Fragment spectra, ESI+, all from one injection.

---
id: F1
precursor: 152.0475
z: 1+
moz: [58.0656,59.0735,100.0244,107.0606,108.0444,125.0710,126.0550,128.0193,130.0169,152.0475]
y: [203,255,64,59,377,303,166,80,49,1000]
Best ion formula, uncertain: C6H11KNO+. Another ion of the same compound would help confirm this. Observed at 6.1 min.

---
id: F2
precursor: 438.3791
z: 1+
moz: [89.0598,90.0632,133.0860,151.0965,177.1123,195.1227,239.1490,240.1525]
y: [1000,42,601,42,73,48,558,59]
Likely formula C23H48O6 ([M+NH4]+, ion C23H52NO6+). Observed at 6.0 min.
Ranked candidates for C23H48O6 [M+NH4]+: 2-[2-[2-[2-(2-tridecoxyethoxy)ethoxy]ethoxy]ethoxy]ethanol, CCCCCCCCCCCCCOCCOCCOCCOCCOCCO 20%; CCCCCCCCCCCC(C)OCCOCCOCCOCCOCCO (in silico) 11%; not listed 69%
Assigned peaks: m/z 151.0965 C6H15O4+; m/z 195.1227 C8H19O5+; m/z 239.1490 C10H23O6+ (C13H29N lost)

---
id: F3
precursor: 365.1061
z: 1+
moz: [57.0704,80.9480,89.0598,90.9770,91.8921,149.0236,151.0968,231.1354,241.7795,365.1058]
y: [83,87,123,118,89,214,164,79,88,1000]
Fragments with one fitting formula: 151.0968 C6H15O4+, 89.0598 C4H9O2+, 57.0704 C4H9+. Candidate ion formulas, none certain: C15H23N2NaO3PS+ (56% of fragment height). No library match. Observed at 6.0 min.

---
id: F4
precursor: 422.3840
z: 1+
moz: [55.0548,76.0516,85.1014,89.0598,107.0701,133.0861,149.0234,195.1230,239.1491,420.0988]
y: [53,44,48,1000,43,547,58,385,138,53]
Likely formula C23H48O5 ([M+NH4]+, ion C23H52NO5+). Observed at 6.1 min.
Ranked candidates for C23H48O5 [M+NH4]+: 2-[2-[2-(2-pentadecoxyethoxy)ethoxy]ethoxy]ethanol, CCCCCCCCCCCCCCCOCCOCCOCCOCCO 48%; not listed 52%
Assigned peaks: m/z 55.0548 C4H7+; m/z 85.1014 C6H13+; m/z 107.0701 C4H11O3+; m/z 195.1230 C8H19O5+

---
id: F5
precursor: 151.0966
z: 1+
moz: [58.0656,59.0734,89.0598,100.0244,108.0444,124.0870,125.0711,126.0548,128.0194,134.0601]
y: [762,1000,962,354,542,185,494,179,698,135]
Best ion formula, uncertain: C6H15O4+. Some main peaks are unassigned, so the spectrum may be mixed. Observed at 6.1 min.

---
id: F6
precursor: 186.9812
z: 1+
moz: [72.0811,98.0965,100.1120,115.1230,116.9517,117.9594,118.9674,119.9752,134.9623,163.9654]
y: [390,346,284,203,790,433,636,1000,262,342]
Reads as inorganic or metal-containing ion. A better scan would help confirm this. Observed at 6.0 min.

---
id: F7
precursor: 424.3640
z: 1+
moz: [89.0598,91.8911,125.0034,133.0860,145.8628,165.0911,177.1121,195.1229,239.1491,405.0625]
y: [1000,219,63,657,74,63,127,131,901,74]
Tentatively Laureth-5, CCCCCCCCCCCCOCCOCCOCCOCCOCCO or a related isomer (C22H46O6, [M+NH4]+). Likely class: Organooxygen compounds. Observed at 6.1 min.
Ranked candidates for C22H46O6 [M+NH4]+: Laureth-5, CCCCCCCCCCCCOCCOCCOCCOCCOCCO 67%; CCCCCCCCCCC(C)OCCOCCOCCOCCOCCO 6%; not listed 27%
Assigned peaks: m/z 165.0911 C10H13O2+; m/z 195.1229 C8H19O5+; m/z 239.1491 C10H23O6+ (C12H27N lost)

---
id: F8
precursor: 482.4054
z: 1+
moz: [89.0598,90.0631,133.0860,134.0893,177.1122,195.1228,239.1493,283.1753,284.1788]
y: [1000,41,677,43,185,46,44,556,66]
Likely formula C25H52O7 ([M+NH4]+, ion C25H56NO7+). Likely class: Organooxygen compounds. Observed at 6.0 min.
Ranked candidates for C25H52O7 [M+NH4]+: CCCCCCCCCCCCCOCCOCCOCCOCCOCCOCCO 27%; CCCCCCCCCCCC(C)OCCOCCOCCOCCOCCOCCO (in silico) 8%; not listed 65%
Assigned peaks: m/z 195.1228 C8H19O5+; m/z 239.1493 C10H23O6+; m/z 283.1753 C12H27O7+ (C13H29N lost)

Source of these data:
Organism or sample type: Homo sapiens
Acquired on: Q Exactive
Material: human milk
Repository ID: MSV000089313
